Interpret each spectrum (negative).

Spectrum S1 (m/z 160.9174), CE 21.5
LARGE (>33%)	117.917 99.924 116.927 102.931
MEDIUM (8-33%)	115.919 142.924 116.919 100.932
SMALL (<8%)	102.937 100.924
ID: Reads as inorganic or metal-containing ion. The spectrum may be mixed. Eluted at 377 s.

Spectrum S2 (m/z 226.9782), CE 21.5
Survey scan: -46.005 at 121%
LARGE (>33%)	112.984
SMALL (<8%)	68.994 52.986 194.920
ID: Reads as inorganic or metal-containing ion. Eluted at 377 s.

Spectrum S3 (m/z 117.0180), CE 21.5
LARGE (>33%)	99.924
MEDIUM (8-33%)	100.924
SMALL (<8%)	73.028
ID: Reads as inorganic or metal-containing ion. The spectrum may be mixed. Eluted at 377 s.

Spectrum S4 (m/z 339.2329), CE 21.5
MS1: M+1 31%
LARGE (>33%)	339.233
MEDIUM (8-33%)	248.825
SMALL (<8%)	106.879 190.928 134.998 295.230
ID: Composition C23H31O2-; not identified further. This scan alone may not settle the call. Eluted at 377 s.

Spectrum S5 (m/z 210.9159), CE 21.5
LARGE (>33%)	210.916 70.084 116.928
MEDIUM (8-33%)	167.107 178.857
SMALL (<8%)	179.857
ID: Reads as inorganic or metal-containing ion. This scan alone may not settle the call. Eluted at 378 s.

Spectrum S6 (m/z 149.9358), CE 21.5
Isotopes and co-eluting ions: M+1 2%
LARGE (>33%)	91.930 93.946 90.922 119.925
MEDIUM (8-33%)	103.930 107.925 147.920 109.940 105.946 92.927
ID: Reads as inorganic or metal-containing ion. Eluted at 378 s.

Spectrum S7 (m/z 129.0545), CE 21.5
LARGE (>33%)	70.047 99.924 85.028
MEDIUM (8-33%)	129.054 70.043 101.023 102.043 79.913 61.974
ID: No annotation. The spectrum may be mixed. Eluted at 379 s.

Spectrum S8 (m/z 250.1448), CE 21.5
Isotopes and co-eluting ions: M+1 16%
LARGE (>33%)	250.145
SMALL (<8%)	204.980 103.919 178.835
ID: Reads as inorganic or metal-containing ion. This scan alone may not settle the call. Eluted at 379 s.

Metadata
Source: Solanum lycopersicum
MS platform: Thermo Q Exactive Plus Orbitrap
Method: C30 reversed phase, negative mode
Treatment: control (no waterlogging)
Material: roots
Strain: Moneymaker
Extract: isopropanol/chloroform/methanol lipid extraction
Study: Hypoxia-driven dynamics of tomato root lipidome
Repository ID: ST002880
